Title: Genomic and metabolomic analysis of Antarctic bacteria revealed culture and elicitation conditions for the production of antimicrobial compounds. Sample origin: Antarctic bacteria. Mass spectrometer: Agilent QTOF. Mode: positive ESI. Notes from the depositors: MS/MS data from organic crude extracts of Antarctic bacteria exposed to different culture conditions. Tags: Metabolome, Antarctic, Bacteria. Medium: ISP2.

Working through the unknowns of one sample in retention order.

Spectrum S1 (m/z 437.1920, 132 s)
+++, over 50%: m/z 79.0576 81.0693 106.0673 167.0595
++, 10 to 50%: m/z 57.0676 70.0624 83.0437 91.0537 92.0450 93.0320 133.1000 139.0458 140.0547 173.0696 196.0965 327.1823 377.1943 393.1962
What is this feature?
Ion formula probably C24H30NaO6+. This scan alone may not settle the call. Much of the strong signal is not assigned to this ion.

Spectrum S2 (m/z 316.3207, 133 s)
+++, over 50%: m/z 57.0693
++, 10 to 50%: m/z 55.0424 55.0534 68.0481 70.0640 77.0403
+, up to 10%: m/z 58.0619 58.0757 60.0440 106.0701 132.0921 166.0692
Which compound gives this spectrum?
Tentatively 2-[2-hydroxyethyl(pentadecyl)amino]ethanol, CCCCCCCCCCCCCCCN(CCO)CCO or a related isomer (C19H41NO2, [M+H]+). Likely class: Organonitrogen compounds. (p = 0.54).
Peak assignments: 55.0534 = C4H7+; 57.0693 = C4H9+; 60.0440 = C2H6NO+; 68.0481 = C4H6N+; 70.0640 = C4H8N+
Structure candidates for C19H41NO2 [M+H]+, most likely first: 2-[2-hydroxyethyl(pentadecyl)amino]ethanol, CCCCCCCCCCCCCCCN(CCO)CCO (0.54); something else (0.46)

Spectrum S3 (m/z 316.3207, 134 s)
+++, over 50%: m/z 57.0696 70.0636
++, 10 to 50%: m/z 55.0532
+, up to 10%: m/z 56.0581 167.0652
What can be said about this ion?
Tentatively 2-[2-hydroxyethyl(pentadecyl)amino]ethanol, CCCCCCCCCCCCCCCN(CCO)CCO or a related isomer (C19H41NO2, [M+H]+). Likely class: Organonitrogen compounds. (p = 0.55).
Peak assignments: 55.0532 = C4H7+; 57.0696 = C4H9+; 70.0636 = C4H8N+
Structure candidates for C19H41NO2 [M+H]+, most likely first: 2-[2-hydroxyethyl(pentadecyl)amino]ethanol, CCCCCCCCCCCCCCCN(CCO)CCO (0.55); something else (0.45)

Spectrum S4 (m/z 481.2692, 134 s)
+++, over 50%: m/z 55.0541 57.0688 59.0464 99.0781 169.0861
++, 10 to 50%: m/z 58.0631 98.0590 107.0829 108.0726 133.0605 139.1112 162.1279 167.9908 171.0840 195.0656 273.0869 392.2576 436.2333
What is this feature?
Ion formula probably C24H43NaO6P+. Another ion of the same compound would help confirm this.

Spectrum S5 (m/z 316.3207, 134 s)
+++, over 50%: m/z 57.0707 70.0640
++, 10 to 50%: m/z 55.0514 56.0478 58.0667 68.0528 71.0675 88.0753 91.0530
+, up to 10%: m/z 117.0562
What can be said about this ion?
Tentatively 2-[2-hydroxyethyl(pentadecyl)amino]ethanol, CCCCCCCCCCCCCCCN(CCO)CCO or a related isomer (C19H41NO2, [M+H]+). Likely class: Organonitrogen compounds. (p = 0.53).
Peak assignments: 56.0478 = C3H6N+; 57.0707 = C4H9+; 70.0640 = C4H8N+; 88.0753 = C4H10NO+
Structure candidates for C19H41NO2 [M+H]+, most likely first: 2-[2-hydroxyethyl(pentadecyl)amino]ethanol, CCCCCCCCCCCCCCCN(CCO)CCO (0.53); something else (0.47)

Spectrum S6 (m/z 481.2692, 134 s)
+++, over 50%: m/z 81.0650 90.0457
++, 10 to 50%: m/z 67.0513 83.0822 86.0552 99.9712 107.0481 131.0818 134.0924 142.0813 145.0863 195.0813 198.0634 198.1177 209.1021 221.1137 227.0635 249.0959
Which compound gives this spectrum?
Ion formula probably C24H43NaO6P+. Another ion of the same compound would help confirm this. (p = 0.63).
Peak assignments: 107.0481 = C7H7O+; 145.0863 = C7H13O3+; 195.0813 = C14H11O+; 221.1137 = C11H18NaO3+

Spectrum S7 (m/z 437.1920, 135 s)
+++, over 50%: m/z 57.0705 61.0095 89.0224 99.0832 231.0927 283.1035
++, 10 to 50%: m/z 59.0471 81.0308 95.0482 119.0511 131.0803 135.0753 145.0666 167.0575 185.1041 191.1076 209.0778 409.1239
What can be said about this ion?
Ion formula probably C24H30NaO6+. This scan alone may not settle the call. Much of the strong signal is not assigned to this ion.

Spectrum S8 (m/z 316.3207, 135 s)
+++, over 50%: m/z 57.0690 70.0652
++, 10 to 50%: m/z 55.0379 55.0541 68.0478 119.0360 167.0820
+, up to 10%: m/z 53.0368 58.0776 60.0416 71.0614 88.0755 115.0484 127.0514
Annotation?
Tentatively 2-[2-hydroxyethyl(pentadecyl)amino]ethanol, CCCCCCCCCCCCCCCN(CCO)CCO or a related isomer (C19H41NO2, [M+H]+). Likely class: Organonitrogen compounds. (p = 0.54).
Peak assignments: 53.0368 = C4H5+; 55.0541 = C4H7+; 57.0690 = C4H9+; 68.0478 = C4H6N+; 70.0652 = C4H8N+; 88.0755 = C4H10NO+
Structure candidates for C19H41NO2 [M+H]+, most likely first: 2-[2-hydroxyethyl(pentadecyl)amino]ethanol, CCCCCCCCCCCCCCCN(CCO)CCO (0.54); something else (0.46)

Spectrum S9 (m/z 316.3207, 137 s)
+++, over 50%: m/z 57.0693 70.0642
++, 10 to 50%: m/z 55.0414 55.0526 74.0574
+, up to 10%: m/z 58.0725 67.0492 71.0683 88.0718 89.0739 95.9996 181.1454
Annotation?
Tentatively 2-[2-hydroxyethyl(pentadecyl)amino]ethanol, CCCCCCCCCCCCCCCN(CCO)CCO or a related isomer (C19H41NO2, [M+H]+). Likely class: Organonitrogen compounds. (p = 0.54).
Peak assignments: 55.0526 = C4H7+; 57.0693 = C4H9+; 70.0642 = C4H8N+
Structure candidates for C19H41NO2 [M+H]+, most likely first: 2-[2-hydroxyethyl(pentadecyl)amino]ethanol, CCCCCCCCCCCCCCCN(CCO)CCO (0.54); something else (0.46)

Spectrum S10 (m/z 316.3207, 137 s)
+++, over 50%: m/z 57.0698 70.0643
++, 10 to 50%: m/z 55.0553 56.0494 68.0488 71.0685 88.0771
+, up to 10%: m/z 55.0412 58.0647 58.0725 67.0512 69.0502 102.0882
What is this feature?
Tentatively 2-[2-hydroxyethyl(pentadecyl)amino]ethanol, CCCCCCCCCCCCCCCN(CCO)CCO or a related isomer (C19H41NO2, [M+H]+). Likely class: Organonitrogen compounds. (p = 0.55).
Peak assignments: 55.0553 = C4H7+; 56.0494 = C3H6N+; 57.0698 = C4H9+; 58.0647 = C3H8N+; 68.0488 = C4H6N+; 70.0643 = C4H8N+
Structure candidates for C19H41NO2 [M+H]+, most likely first: 2-[2-hydroxyethyl(pentadecyl)amino]ethanol, CCCCCCCCCCCCCCCN(CCO)CCO (0.55); something else (0.45)

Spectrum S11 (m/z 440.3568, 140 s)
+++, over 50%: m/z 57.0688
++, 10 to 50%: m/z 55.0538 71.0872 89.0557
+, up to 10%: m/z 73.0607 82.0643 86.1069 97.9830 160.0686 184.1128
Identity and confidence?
Likely formula C22H46O7 ([M+NH4]+, ion C22H50NO7+). Likely class: Organooxygen compounds. (p = 0.83).
Peak assignments: 55.0538 = C4H7+; 57.0688 = C4H9+
Structure candidates for C22H46O7 [M+NH4]+, most likely first: CCCCCCCCCCOCCOCCOCCOCCOCCOCCO (0.50); something else (0.50)

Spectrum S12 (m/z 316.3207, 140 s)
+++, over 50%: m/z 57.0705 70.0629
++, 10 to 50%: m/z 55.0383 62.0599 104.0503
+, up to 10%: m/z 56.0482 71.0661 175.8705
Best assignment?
Ion formula probably C19H42NO2+. This scan alone may not settle the call. Much of the strong signal is not assigned to this ion.

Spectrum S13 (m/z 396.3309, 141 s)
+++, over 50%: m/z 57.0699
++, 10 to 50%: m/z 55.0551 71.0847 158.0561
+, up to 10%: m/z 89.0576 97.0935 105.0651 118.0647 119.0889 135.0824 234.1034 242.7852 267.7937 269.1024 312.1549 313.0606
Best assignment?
Likely formula C20H42O6 ([M+NH4]+, ion C20H46NO6+). This scan alone may not settle the call. (p = 0.71).
Peak assignments: 55.0551 = C4H7+; 57.0699 = C4H9+; 71.0847 = C5H11+
Structure candidates for C20H42O6 [M+NH4]+, most likely first: 2-[2-[2-[2-(2-decoxyethoxy)ethoxy]ethoxy]ethoxy]ethanol, CCCCCCCCCCOCCOCCOCCOCCOCCO (0.27); 2-[2-[12-[2-(2-hydroxyethoxy)ethoxy]dodecoxy]ethoxy]ethanol, OCCOCCOCCCCCCCCCCCCOCCOCCO (0.06); something else (0.67)

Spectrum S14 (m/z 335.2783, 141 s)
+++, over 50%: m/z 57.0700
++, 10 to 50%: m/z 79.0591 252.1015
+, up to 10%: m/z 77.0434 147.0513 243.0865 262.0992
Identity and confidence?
Likely formula C18H38O5 ([M+H]+, ion C18H39O5+). Likely class: Organooxygen compounds. This scan alone may not settle the call. (p = 0.92).
Peak assignments: 57.0700 = C4H9+
Structure candidates for C18H38O5 [M+H]+, most likely first: 2-[2-[2-(2-decoxyethoxy)ethoxy]ethoxy]ethanol, CCCCCCCCCCOCCOCCOCCOCCO (0.42); 2-[2-[2-[2-(3-methylnonoxy)ethoxy]ethoxy]ethoxy]ethanol, CCCCCCC(C)CCOCCOCCOCCOCCO (0.05); something else (0.53)

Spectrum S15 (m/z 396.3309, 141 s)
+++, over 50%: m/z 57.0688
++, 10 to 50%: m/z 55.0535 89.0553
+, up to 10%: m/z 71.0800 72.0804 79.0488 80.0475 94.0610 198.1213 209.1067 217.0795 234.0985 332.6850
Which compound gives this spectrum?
Likely formula C20H42O6 ([M+NH4]+, ion C20H46NO6+). Likely class: Organooxygen compounds. This scan alone may not settle the call. (p = 0.72).
Peak assignments: 55.0535 = C4H7+; 57.0688 = C4H9+
Structure candidates for C20H42O6 [M+NH4]+, most likely first: 2-[2-[2-[2-(2-decoxyethoxy)ethoxy]ethoxy]ethoxy]ethanol, CCCCCCCCCCOCCOCCOCCOCCOCCO (0.27); CCCCCCC(C)CCOCCOCCOCCOCCOCCO (0.04); something else (0.69)

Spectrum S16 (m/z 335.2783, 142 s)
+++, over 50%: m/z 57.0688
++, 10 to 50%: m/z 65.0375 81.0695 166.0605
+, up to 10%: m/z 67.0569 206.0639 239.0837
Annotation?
Likely formula C18H38O5 ([M+H]+, ion C18H39O5+). Likely class: Organooxygen compounds. This scan alone may not settle the call. (p = 0.92).
Peak assignments: 57.0688 = C4H9+; 65.0375 = C5H5+; 81.0695 = C6H9+
Structure candidates for C18H38O5 [M+H]+, most likely first: 2-[2-[2-(2-decoxyethoxy)ethoxy]ethoxy]ethanol, CCCCCCCCCCOCCOCCOCCOCCO (0.42); 2-[2-[2-[2-(3-methylnonoxy)ethoxy]ethoxy]ethoxy]ethanol, CCCCCCC(C)CCOCCOCCOCCOCCO (0.05); something else (0.53)

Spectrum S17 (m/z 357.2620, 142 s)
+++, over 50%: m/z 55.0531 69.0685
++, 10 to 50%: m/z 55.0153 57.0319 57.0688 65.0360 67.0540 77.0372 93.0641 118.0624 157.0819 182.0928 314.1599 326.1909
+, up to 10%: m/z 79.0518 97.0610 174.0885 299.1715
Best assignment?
Likely formula C20H36O5 ([M+H]+, ion C20H37O5+). (p = 0.90).
Peak assignments: 55.0531 = C4H7+; 57.0319 = C3H5O+; 57.0688 = C4H9+; 67.0540 = C5H7+; 69.0685 = C5H9+; 77.0372 = C6H5+

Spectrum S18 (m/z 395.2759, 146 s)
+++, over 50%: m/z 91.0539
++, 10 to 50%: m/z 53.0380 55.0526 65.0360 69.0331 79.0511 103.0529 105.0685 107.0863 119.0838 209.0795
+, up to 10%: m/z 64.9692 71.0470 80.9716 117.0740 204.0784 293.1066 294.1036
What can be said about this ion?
Ion formula probably C23H39O5+. This scan alone may not settle the call. (p = 0.77).
Peak assignments: 53.0380 = C4H5+; 55.0526 = C4H7+; 69.0331 = C4H5O+; 91.0539 = C7H7+; 103.0529 = C8H7+; 105.0685 = C8H9+; 107.0863 = C8H11+; 119.0838 = C9H11+; 209.0795 = C11H13O4+
Structure candidates for C23H38O5 [M+H]+, most likely first: Gemeprost, CCCCC(C)(C)C(O)C=CC1C(O)CC(=O)C1CCCCC=CC(=O)OC (0.26); something else (0.74)

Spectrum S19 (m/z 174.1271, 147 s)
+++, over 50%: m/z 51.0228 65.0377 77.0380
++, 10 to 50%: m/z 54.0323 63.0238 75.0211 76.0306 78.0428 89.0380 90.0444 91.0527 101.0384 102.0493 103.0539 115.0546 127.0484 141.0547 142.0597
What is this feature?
Tentatively 2,2,4-Trimethyl-1,2-dihydroquinoline, CC1=CC(C)(C)Nc2ccccc21 (C12H15N, [M+H]+). (p = 0.55).
Peak assignments: 51.0228 = C4H3+; 54.0323 = C3H4N+; 63.0238 = C5H3+; 65.0377 = C5H5+; 77.0380 = C6H5+ (C6H11N lost); 89.0380 = C7H5+ (C5H11N lost); 91.0527 = C7H7+ (C5H9N lost); 101.0384 = C8H5+ (C4H11N lost); 103.0539 = C8H7+ (C4H9N lost); 115.0546 = C9H7+ (C3H9N lost)
Structure candidates for C12H15N [M+H]+, most likely first: 2,2,4-Trimethyl-1,2-dihydroquinoline, CC1=CC(C)(C)Nc2ccccc21 (0.55); something else (0.45)

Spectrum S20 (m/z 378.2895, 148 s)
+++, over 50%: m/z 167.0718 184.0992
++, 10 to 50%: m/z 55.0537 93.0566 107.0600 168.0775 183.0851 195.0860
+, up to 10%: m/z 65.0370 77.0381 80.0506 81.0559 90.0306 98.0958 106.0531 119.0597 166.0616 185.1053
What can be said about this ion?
Small ions: 98.0958 C6H12N+, 55.0537 C4H7+. No confident formula. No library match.

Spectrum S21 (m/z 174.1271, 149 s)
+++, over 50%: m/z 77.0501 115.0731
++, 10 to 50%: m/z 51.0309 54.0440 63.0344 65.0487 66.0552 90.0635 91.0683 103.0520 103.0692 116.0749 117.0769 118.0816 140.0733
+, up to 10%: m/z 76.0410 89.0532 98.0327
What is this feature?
The ion is C12H16N+. This scan alone may not settle the call. Much of the strong signal is not assigned to this ion.

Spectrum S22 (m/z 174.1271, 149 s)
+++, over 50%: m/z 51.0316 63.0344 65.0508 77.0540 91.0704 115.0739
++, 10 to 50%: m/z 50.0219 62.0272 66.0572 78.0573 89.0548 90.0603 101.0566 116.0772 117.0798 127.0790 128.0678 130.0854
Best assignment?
The ion is C12H16N+. This scan alone may not settle the call. Much of the strong signal is not assigned to this ion.

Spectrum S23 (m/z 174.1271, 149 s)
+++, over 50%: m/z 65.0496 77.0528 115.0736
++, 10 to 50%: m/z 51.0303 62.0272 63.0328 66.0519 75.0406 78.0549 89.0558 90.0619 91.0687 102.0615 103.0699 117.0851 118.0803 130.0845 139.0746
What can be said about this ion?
The ion is C12H16N+. This scan alone may not settle the call. Much of the strong signal is not assigned to this ion.

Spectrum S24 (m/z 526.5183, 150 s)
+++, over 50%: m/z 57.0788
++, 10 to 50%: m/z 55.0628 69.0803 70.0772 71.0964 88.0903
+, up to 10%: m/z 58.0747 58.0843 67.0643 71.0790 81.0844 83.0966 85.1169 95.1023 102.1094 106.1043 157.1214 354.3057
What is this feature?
The ion is C33H68NO3+. This scan alone may not settle the call. Much of the strong signal is not assigned to this ion.

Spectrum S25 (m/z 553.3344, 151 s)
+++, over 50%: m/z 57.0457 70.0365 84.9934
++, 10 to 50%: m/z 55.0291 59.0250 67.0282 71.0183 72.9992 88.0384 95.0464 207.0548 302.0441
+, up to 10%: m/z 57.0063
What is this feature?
Ion formula probably C31H45N4O5+. (p = 0.51).
Peak assignments: 55.0291 = C2H3N2+; 57.0457 = C2H5N2+; 67.0282 = C3H3N2+; 88.0384 = C3H6NO2+; 207.0548 = C13H7N2O+
